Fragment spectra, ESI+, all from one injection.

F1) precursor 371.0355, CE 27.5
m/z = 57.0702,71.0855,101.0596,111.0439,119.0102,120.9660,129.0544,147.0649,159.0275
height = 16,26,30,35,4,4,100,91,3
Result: Reads as magnesium adduct ion (MgC15H11N2O8+). The spectrum may be mixed. RT 2.2 min.

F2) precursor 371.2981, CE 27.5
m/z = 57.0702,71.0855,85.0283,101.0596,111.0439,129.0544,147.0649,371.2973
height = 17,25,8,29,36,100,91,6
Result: A weak lead: CAR 14:1, C21H40NO4, [M]+. The selected precursor is its M+1 isotope peak. The spectrum may be mixed. RT 4.3 min.

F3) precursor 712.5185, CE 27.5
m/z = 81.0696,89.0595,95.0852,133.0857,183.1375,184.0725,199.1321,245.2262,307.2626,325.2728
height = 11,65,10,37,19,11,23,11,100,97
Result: Ion C36H74NO12+, likely [M+NH4]+ of C36H70O12; structure open. RT 5.8 min.
Peak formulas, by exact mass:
325.2728: C20H37O3+
307.2626: C20H35O2+
245.2262: C18H29+
199.1321: C11H19O3+
183.1375: C11H19O2+
133.0857: C6H13O3+
95.0852: C7H11+
89.0595: C4H9O2+
81.0696: C6H9+

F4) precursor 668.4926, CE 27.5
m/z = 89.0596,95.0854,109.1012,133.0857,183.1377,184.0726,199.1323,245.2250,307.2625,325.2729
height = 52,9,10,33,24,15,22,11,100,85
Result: Ion C34H70NO11+, likely [M+NH4]+ of C34H66O11; structure open. RT 5.9 min.
Peak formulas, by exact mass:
325.2729: C20H37O3+
307.2625: C20H35O2+
245.2250: C18H29+
199.1323: C11H19O3+
183.1377: C11H19O2+
133.0857: C6H13O3+
109.1012: C8H13+
95.0854: C7H11+
89.0596: C4H9O2+
Ranked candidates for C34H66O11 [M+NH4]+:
0.13 CCCCCCC(O)CC=CCCCCCCCC(=O)OCCOCCOCCOCCOCCOCCOCCOCCO (in silico)
0.87 other

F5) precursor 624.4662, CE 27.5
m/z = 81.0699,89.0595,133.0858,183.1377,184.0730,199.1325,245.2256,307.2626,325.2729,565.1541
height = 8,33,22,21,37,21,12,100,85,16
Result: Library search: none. Formula: undetermined. Small ions: 133.0858 C6H13O3+, 89.0595 C4H9O2+, 81.0699 C6H9+. Often a marker: 133.0858 (polyethylene glycol unit), 89.0595 (polyethylene glycol unit); isomers are possible. RT 6.0 min.

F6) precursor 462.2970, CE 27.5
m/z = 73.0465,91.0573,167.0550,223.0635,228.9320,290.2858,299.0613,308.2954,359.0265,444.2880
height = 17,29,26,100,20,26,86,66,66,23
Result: Likely siloxane background ion. RT 6.6 min.

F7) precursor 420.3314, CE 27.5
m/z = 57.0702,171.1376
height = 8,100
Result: Ion C22H46NO6+, likely [M+NH4]+ of C22H42O6; structure open. RT 7.2 min.
Peak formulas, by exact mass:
171.1376: C10H19O2+
57.0702: C4H9+
Ranked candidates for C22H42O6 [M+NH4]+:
0.30 Triethylene glycol bis(2-ethylhexanoate), CCCCC(CC)C(=O)OCCOCCOCCOC(=O)C(CC)CCCC
0.06 CCCC(CCC)C(=O)OCCOCCOCCOC(=O)C(CCC)CCC (in silico)
0.64 other

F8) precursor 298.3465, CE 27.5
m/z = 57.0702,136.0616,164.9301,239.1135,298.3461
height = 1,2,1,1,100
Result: Best ion formula, uncertain: C20H44N+. A better scan would help confirm this. RT 7.4 min.

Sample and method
MS platform: Thermo Q Exactive Orbitrap
Method: positive mode
Run type: pooled QC
Run details: sample source: Heart; treatment: Control Diet; genotype: WT
Data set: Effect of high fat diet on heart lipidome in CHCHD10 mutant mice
